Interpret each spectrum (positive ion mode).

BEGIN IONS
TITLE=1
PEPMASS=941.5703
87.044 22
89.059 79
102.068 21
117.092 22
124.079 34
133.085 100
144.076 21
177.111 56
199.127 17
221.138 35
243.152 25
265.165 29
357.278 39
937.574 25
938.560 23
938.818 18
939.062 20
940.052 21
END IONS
Small ions: 144.076 C5H10N3O2+, 89.059 C4H9O2+, 87.044 C4H7O2+. Commonly read as 89.059 (polyethylene glycol unit), though other structures fit. Formula: undetermined. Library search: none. RT = 272 s

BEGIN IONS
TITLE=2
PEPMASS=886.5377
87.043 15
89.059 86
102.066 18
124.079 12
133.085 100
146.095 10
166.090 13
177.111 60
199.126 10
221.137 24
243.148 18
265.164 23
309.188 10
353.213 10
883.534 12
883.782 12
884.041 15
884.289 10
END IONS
Small ions: 89.059 C4H9O2+, 87.043 C4H7O2+. Commonly read as 89.059 (polyethylene glycol unit), though other structures fit. Formula: undetermined. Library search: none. RT = 270 s

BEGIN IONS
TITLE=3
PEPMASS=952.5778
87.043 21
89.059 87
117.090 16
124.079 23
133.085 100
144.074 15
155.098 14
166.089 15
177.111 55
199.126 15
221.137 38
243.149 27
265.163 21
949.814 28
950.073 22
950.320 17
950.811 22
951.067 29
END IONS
Small ions: 89.059 C4H9O2+. Commonly read as 89.059 (polyethylene glycol unit), though other structures fit. Formula: undetermined. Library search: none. RT = 272 s

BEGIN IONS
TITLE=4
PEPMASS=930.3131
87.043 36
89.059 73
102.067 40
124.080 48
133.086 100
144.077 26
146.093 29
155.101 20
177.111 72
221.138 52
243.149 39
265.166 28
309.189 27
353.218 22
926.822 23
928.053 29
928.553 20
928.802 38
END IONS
Small ions: 133.086 C6H13O3+, 89.059 C4H9O2+. Commonly read as 133.086 (polyethylene glycol unit), 89.059 (polyethylene glycol unit), though other structures fit. Formula: undetermined. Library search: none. RT = 272 s

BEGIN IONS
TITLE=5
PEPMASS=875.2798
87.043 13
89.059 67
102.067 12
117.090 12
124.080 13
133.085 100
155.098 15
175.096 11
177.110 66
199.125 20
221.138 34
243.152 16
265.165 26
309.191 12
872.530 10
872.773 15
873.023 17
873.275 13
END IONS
Small ions: 89.059 C4H9O2+, 87.043 C4H7O2+. Commonly read as 89.059 (polyethylene glycol unit), though other structures fit. Formula: undetermined. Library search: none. RT = 269 s

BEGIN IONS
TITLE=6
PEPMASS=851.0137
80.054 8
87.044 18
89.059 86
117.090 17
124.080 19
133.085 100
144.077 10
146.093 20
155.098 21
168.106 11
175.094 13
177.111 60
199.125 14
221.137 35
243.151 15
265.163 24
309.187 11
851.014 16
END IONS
Small ions: 89.059 C4H9O2+, 87.044 C4H7O2+. Commonly read as 89.059 (polyethylene glycol unit), though other structures fit. Formula: undetermined. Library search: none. RT = 268 s

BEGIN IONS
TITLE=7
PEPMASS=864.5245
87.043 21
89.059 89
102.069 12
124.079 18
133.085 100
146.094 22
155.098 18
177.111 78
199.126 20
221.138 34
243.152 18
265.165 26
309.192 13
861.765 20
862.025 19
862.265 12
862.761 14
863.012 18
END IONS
Small ions: 89.059 C4H9O2+, 87.043 C4H7O2+. Commonly read as 89.059 (polyethylene glycol unit), though other structures fit. Formula: undetermined. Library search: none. RT = 268 s

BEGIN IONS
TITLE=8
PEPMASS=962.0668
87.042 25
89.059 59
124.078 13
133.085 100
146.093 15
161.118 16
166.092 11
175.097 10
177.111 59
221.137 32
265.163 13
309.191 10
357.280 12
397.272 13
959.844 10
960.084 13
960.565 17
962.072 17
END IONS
Small ions: 161.118 C8H17O3+, 89.059 C4H9O2+. Commonly read as 89.059 (polyethylene glycol unit), though other structures fit. Formula: undetermined. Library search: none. RT = 272 s

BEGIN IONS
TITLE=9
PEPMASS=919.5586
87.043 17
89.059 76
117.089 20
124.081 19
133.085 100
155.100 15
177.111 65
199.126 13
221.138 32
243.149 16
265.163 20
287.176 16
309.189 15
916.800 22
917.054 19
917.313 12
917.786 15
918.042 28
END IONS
Small ions: 89.059 C4H9O2+, 87.043 C4H7O2+. Commonly read as 89.059 (polyethylene glycol unit), though other structures fit. Formula: undetermined. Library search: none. RT = 271 s

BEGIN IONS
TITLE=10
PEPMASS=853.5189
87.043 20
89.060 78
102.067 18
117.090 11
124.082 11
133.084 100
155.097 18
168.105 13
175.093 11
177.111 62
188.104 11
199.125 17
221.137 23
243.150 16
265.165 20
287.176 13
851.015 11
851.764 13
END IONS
Small ions: 89.060 C4H9O2+, 87.043 C4H7O2+. Commonly read as 89.060 (polyethylene glycol unit), though other structures fit. Formula: undetermined. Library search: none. RT = 269 s

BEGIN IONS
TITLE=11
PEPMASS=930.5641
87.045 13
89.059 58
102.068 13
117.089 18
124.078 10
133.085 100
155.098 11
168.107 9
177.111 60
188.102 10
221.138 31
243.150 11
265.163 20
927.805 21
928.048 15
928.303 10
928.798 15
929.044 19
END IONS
Small ions: 89.059 C4H9O2+, 87.045 C4H7O2+. Commonly read as 89.059 (polyethylene glycol unit), though other structures fit. Formula: undetermined. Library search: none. RT = 271 s

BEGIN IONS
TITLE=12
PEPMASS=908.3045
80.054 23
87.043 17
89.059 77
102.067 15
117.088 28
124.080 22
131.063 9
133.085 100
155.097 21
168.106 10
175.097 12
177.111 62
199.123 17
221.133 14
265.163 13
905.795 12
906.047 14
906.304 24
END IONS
Small ions: 89.059 C4H9O2+, 87.043 C4H7O2+. Commonly read as 89.059 (polyethylene glycol unit), though other structures fit. Formula: undetermined. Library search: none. RT = 271 s

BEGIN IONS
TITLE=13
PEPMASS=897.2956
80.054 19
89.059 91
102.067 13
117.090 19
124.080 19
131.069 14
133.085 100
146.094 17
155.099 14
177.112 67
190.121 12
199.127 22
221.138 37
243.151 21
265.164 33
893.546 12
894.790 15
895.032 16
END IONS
Small ions: 89.059 C4H9O2+. Commonly read as 89.059 (polyethylene glycol unit), though other structures fit. Formula: undetermined. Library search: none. RT = 271 s

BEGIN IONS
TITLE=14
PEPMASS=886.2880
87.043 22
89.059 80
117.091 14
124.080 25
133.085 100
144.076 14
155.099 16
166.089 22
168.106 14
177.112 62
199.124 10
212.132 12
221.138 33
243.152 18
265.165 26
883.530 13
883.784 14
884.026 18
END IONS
Small ions: 117.091 C6H13O2+, 89.059 C4H9O2+, 87.043 C4H7O2+. Commonly read as 89.059 (polyethylene glycol unit), though other structures fit. Formula: undetermined. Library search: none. RT = 269 s

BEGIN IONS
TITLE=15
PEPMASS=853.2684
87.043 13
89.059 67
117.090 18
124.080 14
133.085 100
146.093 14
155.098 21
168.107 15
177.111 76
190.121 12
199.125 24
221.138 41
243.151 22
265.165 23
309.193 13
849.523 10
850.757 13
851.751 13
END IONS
Small ions: 89.059 C4H9O2+. Commonly read as 89.059 (polyethylene glycol unit), though other structures fit. Formula: undetermined. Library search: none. RT = 268 s

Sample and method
Species: Homo sapiens
Mass spectrometer: maXis impact HD
Sample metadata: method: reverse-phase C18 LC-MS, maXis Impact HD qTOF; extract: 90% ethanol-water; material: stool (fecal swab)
Title: American Gut Phase 1 - Metabolomics
Keywords: human, stool, fecal, metabolome
MassIVE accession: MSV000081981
